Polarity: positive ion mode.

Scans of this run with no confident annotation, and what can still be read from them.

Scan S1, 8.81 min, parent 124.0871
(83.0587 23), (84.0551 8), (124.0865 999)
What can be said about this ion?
Composition C6H10N3+; not identified further. A better scan would help confirm this.

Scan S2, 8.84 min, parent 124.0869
(82.0664 12), (83.0607 28) C4H7N2+ (loss of C2H3N), (124.0869 999) C6H10N3+ (precursor)
What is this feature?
Composition C6H10N3+; not identified further. A better scan would help confirm this. (p = 0.93)

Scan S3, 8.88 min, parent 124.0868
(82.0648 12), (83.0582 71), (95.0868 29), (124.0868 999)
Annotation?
Tentative composition C6H10N3+.

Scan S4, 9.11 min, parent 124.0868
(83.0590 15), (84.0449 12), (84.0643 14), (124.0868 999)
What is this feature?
Tentative composition C6H10N3+. A better scan would help confirm this.

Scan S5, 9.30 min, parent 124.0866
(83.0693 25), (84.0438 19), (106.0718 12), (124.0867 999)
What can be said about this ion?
Tentative composition C6H10N3+.

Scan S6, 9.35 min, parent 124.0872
(83.0597 136) C4H7N2+ (loss of C2H3N), (105.0708 63), (124.0872 999) C6H10N3+ (precursor)
What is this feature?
Composition C6H10N3+; not identified further. A better scan would help confirm this. (p = 0.97)

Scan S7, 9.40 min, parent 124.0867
(82.0648 50) C5H8N+ (loss of CH2N2), (85.0328 20), (124.0858 999) C6H10N3+ (precursor)
Identity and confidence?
Likely formula C6H9N3 ([M+H]+, ion C6H10N3+). A better scan would help confirm this. (p = 0.90).
Structure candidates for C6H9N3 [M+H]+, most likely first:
2-amino-4,6-dimethylpyrimidine, Cc1cc(C)nc(N)n1, p=0.37
2,5-dimethylpyrimidin-4-amine, Cc1ncc(C)c(N)n1, p=0.19
none of these, p=0.44

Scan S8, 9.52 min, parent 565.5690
(281.2989 260), (282.2806 913) C18H36NO+, (283.2870 141), (283.8841 28), (299.3062 438) C18H39N2O+, (300.3177 81), (309.3264 292) C20H41N2+, (310.2626 38), (310.3111 806) C20H40NO+, (311.3170 188), (311.3481 36), (312.3232 32), (327.3373 542) C20H43N2O+, (328.3422 142), (547.5517 33), (565.5693 999) C36H73N2O2+ (precursor)
Best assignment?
[M+H]+ of C36H72N2O2; probably N-[2-(hexadecanoylamino)ethyl]octadecanamide, CCCCCCCCCCCCCCCCCC(=O)NCCNC(=O)CCCCCCCCCCCCCCC or a near isomer. (p = 0.72).
Structure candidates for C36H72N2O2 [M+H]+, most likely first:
N-[2-(hexadecanoylamino)ethyl]octadecanamide, CCCCCCCCCCCCCCCCCC(=O)NCCNC(=O)CCCCCCCCCCCCCCC, p=0.72
none of these, p=0.28

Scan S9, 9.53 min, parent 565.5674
(281.2960 230) C18H37N2+, (282.2793 536) C18H36NO+, (283.2852 100), (299.3068 345) C18H39N2O+, (300.3103 61), (309.3259 222) C20H41N2+, (310.3126 475), (311.3156 106), (327.3369 390) C20H43N2O+, (328.3418 74), (547.5538 23) C36H71N2O+ (loss of H2O), (565.5666 999) C36H73N2O2+ (precursor)
Which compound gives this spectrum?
[M+H]+ of C36H72N2O2; probably N-[2-(hexadecanoylamino)ethyl]octadecanamide, CCCCCCCCCCCCCCCCCC(=O)NCCNC(=O)CCCCCCCCCCCCCCC or a near isomer. (p = 0.72).
Structure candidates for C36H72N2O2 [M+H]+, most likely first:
N-[2-(hexadecanoylamino)ethyl]octadecanamide, CCCCCCCCCCCCCCCCCC(=O)NCCNC(=O)CCCCCCCCCCCCCCC, p=0.72
none of these, p=0.28

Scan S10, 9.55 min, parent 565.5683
(281.2955 189) C18H37N2+, (282.2805 522) C18H36NO+, (283.2841 101), (299.3063 394) C18H39N2O+, (300.3138 60), (309.3275 235) C20H41N2+, (310.3116 552) C20H40NO+, (311.3148 80), (327.3374 423) C20H43N2O+, (328.3405 85), (547.5609 24), (565.5671 999) C36H73N2O2+ (precursor)
Which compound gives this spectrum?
[M+H]+ of C36H72N2O2; probably N-[2-(hexadecanoylamino)ethyl]octadecanamide, CCCCCCCCCCCCCCCCCC(=O)NCCNC(=O)CCCCCCCCCCCCCCC or a near isomer. Likely class: Fatty Acyls. (p = 0.73).
Structure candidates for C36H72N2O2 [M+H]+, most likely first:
N-[2-(hexadecanoylamino)ethyl]octadecanamide, CCCCCCCCCCCCCCCCCC(=O)NCCNC(=O)CCCCCCCCCCCCCCC, p=0.73
none of these, p=0.27

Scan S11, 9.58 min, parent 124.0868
(83.0593 78) C4H7N2+ (loss of C2H3N), (112.0437 60), (124.0869 999) C6H10N3+ (precursor)
What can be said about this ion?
Composition C6H10N3+; not identified further. A better scan would help confirm this. (p = 0.98)

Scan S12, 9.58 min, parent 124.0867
(95.0583 53), (107.0594 63) C6H7N2+ (loss of NH3), (124.0869 999) C6H10N3+ (precursor)
Which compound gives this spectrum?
Likely formula C6H9N3 ([M+H]+, ion C6H10N3+). A better scan would help confirm this. (p = 0.83).
Structure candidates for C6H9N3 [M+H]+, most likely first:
2-methyl-5H-1,4-diazepin-6-amine, CC1=NC=C(N)CN=C1, p=0.05
2,3,4,5-tetrahydro-1H-imidazo[4,5-b]pyridine, C1=CC2=C(NC1)NCN2, p=0.05
c1nc2c([nH]1)CCNC2, p=0.03
none of these, p=0.87

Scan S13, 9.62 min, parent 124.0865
(83.0606 99) C4H7N2+ (loss of C2H3N), (97.0630 15), (124.0865 999) C6H10N3+ (precursor)
Annotation?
Composition C6H10N3+; not identified further. A better scan would help confirm this. (p = 0.98)

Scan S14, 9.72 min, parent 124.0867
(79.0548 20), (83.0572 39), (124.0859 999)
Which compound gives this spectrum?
Composition C6H10N3+; not identified further. A better scan would help confirm this.

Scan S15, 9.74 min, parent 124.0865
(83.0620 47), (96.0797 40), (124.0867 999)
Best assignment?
Tentative composition C6H10N3+. A better scan would help confirm this.

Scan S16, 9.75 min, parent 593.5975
(123.0788 56), (278.2228 30), (309.3268 394) C20H41N2+, (310.3110 999) C20H40NO+, (311.3121 322), (327.3375 815) C20H43N2O+, (328.3369 105), (338.3451 61), (339.3512 30), (355.3724 35), (577.8404 36), (593.5965 856) C38H77N2O2+ (precursor)
What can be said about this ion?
[M+H]+ of C38H76N2O2; a weak lead is CCCCCCCCCCCCCCCCCC(=O)NCCNC(=O)CCCCCCCCCCCCCCCCC or something close to it. Likely class: Fatty Acyls. A better scan would help confirm this. (p = 0.61).
Structure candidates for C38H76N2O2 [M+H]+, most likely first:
CCCCCCCCCCCCCCCCCC(=O)NCCNC(=O)CCCCCCCCCCCCCCCCC, p=0.61
none of these, p=0.39

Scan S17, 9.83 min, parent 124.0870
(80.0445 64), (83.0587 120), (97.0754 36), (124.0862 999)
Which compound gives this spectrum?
Tentative composition C6H10N3+. A better scan would help confirm this.

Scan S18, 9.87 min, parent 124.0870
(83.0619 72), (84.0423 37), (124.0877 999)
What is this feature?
Composition C6H10N3+; not identified further. A better scan would help confirm this.

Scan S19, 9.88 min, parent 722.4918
(251.0481 82), (307.1145 58), (327.0794 222), (383.1469 122), (384.1437 71), (439.2035 201) C26H32O4P+, (440.2124 68), (495.2643 519) C30H40O4P+, (496.2698 112), (551.3232 93), (551.3793 41), (552.3270 84) C33H47NO4P+ (loss of C11H22O), (607.3923 293) C38H56O4P+ (loss of C6H13NO), (608.3932 121), (663.4560 999) C42H64O4P+ (loss of C2H5NO), (664.4589 492), (665.4583 124), (685.4338 101)
Annotation?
Tentative composition C44H69NO5P+. (p = 0.58)

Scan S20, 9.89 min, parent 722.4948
(251.0496 74), (327.0797 159), (328.0840 53), (383.1450 134), (384.1427 34), (439.2047 181) C26H32O4P+, (440.2067 39), (495.2682 386) C30H40O4P+, (496.2704 82), (551.3320 116), (552.3390 33), (607.3917 277) C38H56O4P+ (loss of C6H13NO), (608.3962 97), (663.4562 999) C42H64O4P+ (loss of C2H5NO), (664.4614 440), (665.4674 63), (685.4407 100)
What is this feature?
Tentative composition C44H69NO5P+. (p = 0.58)

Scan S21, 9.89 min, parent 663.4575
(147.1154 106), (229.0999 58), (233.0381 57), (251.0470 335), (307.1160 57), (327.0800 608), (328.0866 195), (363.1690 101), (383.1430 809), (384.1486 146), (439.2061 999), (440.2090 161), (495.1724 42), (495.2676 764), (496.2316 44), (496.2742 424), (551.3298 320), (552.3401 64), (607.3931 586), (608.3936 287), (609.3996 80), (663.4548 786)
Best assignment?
Likely Tris(2,4-di-tert-butylphenyl)phosphate, CC(C)(C)c1ccc(OP(=O)(Oc2ccc(C(C)(C)C)cc2C(C)(C)C)Oc2ccc(C(C)(C)C)cc2C(C)(C)C)c(C(C)(C)C)c1 (C42H63O4P, [M+H]+).

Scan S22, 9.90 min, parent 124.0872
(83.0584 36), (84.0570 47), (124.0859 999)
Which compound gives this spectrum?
Composition C6H10N3+; not identified further. A better scan would help confirm this.
